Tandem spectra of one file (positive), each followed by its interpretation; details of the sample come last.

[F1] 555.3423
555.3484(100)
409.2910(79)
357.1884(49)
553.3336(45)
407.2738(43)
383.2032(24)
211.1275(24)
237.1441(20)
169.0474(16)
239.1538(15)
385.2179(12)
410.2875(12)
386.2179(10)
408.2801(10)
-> Likely formula C28H50O9 ([M+Na]+, ion C28H50NaO9+). Likely class: Fatty Acyls. What was isolated is the M+2 isotope of that ion. (p = 0.83). Retention 5.6 min.

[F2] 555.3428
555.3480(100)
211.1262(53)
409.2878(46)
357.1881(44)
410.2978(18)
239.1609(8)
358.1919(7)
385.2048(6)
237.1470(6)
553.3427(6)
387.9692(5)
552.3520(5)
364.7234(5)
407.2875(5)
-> Likely formula C28H50O9 ([M+Na]+, ion C28H50NaO9+). Likely class: Fatty Acyls. What was isolated is the M+2 isotope of that ion. (p = 0.85). Retention 5.7 min.

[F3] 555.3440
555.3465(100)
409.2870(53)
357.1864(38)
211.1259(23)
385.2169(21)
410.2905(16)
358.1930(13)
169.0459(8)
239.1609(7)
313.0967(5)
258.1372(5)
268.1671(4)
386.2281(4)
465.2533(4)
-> The ion is C28H52NaO9+. Retention 5.7 min.

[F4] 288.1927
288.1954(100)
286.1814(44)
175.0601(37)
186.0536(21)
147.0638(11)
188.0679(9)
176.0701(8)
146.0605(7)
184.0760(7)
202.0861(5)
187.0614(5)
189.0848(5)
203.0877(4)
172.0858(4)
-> The ion is C18H26NO2+. Retention 5.7 min.

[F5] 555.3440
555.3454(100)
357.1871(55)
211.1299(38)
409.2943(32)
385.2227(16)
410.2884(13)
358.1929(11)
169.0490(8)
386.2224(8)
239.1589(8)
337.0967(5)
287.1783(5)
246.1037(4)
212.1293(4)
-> Tentatively CCCCCCCCCC(CC(=O)O)OC(=O)CC(CCCCCCC)OC1OC(C)C(O)C(O)C1O or a related isomer (C28H52O9, [M+Na]+). Likely class: Fatty Acyls. (p = 0.51). Retention 5.8 min.
Possible structures for C28H52O9 [M+Na]+ (probability): CCCCCCCCCC(CC(=O)O)OC(=O)CC(CCCCCCC)OC1OC(C)C(O)C(O)C1O, p=33%; CCCCCCCCCC(CC(=O)OC(CCCCCCC)CC(=O)O)OC1OC(C)C(O)C(O)C1O, p=13%; something else, p=54%
Peaks: 211.1299: C10H20NaO3+; 239.1589: C12H24NaO3+; 555.3454: precursor

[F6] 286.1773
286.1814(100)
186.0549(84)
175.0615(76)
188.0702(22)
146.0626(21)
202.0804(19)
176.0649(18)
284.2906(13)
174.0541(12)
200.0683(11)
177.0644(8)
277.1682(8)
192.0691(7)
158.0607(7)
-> Tentative composition C18H24NO2+. (p = 0.56). Retention 6.6 min.
Possible structures for C18H23NO2 [M+H]+ (probability): 1-hydroxy-2-(non-1-en-1-yl)quinolin-4-one, CCCCCCCC=Cc1cc(=O)c2ccccc2n1O, p=32%; something else, p=68%
Peaks: 158.0607: C10H8NO+; 174.0541: C10H8NO2+; 186.0549: C11H8NO2+; 188.0702: C11H10NO2+; 200.0683: C12H10NO2+; 286.1814: precursor

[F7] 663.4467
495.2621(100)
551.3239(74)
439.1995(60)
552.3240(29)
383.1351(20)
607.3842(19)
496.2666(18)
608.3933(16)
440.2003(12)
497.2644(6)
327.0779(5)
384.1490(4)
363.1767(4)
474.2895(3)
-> Likely Tris(2,4-di-tert-butylphenyl)phosphate, CC(C)(C)c1ccc(OP(=O)(Oc2ccc(C(C)(C)C)cc2C(C)(C)C)Oc2ccc(C(C)(C)C)cc2C(C)(C)C)c(C(C)(C)C)c1 (C42H63O4P, [M+H]+). Likely class: Organic phosphoric acids and derivatives. (p = 0.83). Retention 7.1 min.
Possible structures for C42H63O4P [M+H]+ (probability): Tris(2,4-di-tert-butylphenyl)phosphate, CC(C)(C)c1ccc(OP(=O)(Oc2ccc(C(C)(C)C)cc2C(C)(C)C)Oc2ccc(C(C)(C)C)cc2C(C)(C)C)c(C(C)(C)C)c1, p=83%; something else, p=17%
Peaks: 439.1995: C26H32O4P+; 495.2621: C30H40O4P+; 551.3239: C34H48O4P+; 607.3842: C38H56O4P+

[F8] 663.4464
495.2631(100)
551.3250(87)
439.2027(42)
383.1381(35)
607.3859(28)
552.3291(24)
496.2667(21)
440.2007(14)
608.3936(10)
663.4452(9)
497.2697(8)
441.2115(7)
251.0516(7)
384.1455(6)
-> Likely Tris(2,4-di-tert-butylphenyl)phosphate, CC(C)(C)c1ccc(OP(=O)(Oc2ccc(C(C)(C)C)cc2C(C)(C)C)Oc2ccc(C(C)(C)C)cc2C(C)(C)C)c(C(C)(C)C)c1 (C42H63O4P, [M+H]+). Likely class: Organic phosphoric acids and derivatives. (p = 0.83). Retention 7.1 min.
Possible structures for C42H63O4P [M+H]+ (probability): Tris(2,4-di-tert-butylphenyl)phosphate, CC(C)(C)c1ccc(OP(=O)(Oc2ccc(C(C)(C)C)cc2C(C)(C)C)Oc2ccc(C(C)(C)C)cc2C(C)(C)C)c(C(C)(C)C)c1, p=83%; something else, p=17%
Peaks: 383.1381: C22H24O4P+; 439.2027: C26H32O4P+; 495.2631: C30H40O4P+; 551.3250: C34H48O4P+; 607.3859: C38H56O4P+

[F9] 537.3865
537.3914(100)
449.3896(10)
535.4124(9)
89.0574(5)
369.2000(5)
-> Tentative composition C35H54O2P+. Retention 7.2 min.

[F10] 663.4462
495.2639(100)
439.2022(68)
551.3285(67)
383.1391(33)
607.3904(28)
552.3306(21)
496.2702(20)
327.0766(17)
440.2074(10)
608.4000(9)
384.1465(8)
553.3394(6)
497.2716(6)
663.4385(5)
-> Likely Tris(2,4-di-tert-butylphenyl)phosphate, CC(C)(C)c1ccc(OP(=O)(Oc2ccc(C(C)(C)C)cc2C(C)(C)C)Oc2ccc(C(C)(C)C)cc2C(C)(C)C)c(C(C)(C)C)c1 (C42H63O4P, [M+H]+). Likely class: Organic phosphoric acids and derivatives. (p = 0.84). Retention 7.3 min.
Possible structures for C42H63O4P [M+H]+ (probability): Tris(2,4-di-tert-butylphenyl)phosphate, CC(C)(C)c1ccc(OP(=O)(Oc2ccc(C(C)(C)C)cc2C(C)(C)C)Oc2ccc(C(C)(C)C)cc2C(C)(C)C)c(C(C)(C)C)c1, p=84%; something else, p=16%
Peaks: 383.1391: C22H24O4P+; 439.2022: C26H32O4P+; 495.2639: C30H40O4P+; 551.3285: C34H48O4P+; 553.3394: C34H50O4P+; 607.3904: C38H56O4P+

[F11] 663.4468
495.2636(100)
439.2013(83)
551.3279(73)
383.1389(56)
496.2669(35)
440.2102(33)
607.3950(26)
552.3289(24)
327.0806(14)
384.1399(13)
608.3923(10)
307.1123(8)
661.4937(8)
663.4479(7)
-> Likely Tris(2,4-di-tert-butylphenyl)phosphate, CC(C)(C)c1ccc(OP(=O)(Oc2ccc(C(C)(C)C)cc2C(C)(C)C)Oc2ccc(C(C)(C)C)cc2C(C)(C)C)c(C(C)(C)C)c1 (C42H63O4P, [M+H]+). Likely class: Organic phosphoric acids and derivatives. (p = 0.83). Retention 7.3 min.
Possible structures for C42H63O4P [M+H]+ (probability): Tris(2,4-di-tert-butylphenyl)phosphate, CC(C)(C)c1ccc(OP(=O)(Oc2ccc(C(C)(C)C)cc2C(C)(C)C)Oc2ccc(C(C)(C)C)cc2C(C)(C)C)c(C(C)(C)C)c1, p=83%; something else, p=17%
Peaks: 383.1389: C22H24O4P+; 439.2013: C26H32O4P+; 495.2636: C30H40O4P+; 551.3279: C34H48O4P+; 607.3950: C38H56O4P+; 663.4479: precursor

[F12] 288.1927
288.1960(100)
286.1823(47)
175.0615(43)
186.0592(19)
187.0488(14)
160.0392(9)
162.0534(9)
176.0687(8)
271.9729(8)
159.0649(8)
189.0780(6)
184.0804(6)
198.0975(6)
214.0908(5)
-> Tentative composition C18H26NO2+. Retention 7.3 min.

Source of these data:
Organism or sample type: Pseudomonas aeruginosa
Instrument: microTOF LC
Preparation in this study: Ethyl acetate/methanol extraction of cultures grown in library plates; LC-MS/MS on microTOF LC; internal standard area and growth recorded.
Extract: ethyl acetate/methanol
Strain: PA14
Genotype: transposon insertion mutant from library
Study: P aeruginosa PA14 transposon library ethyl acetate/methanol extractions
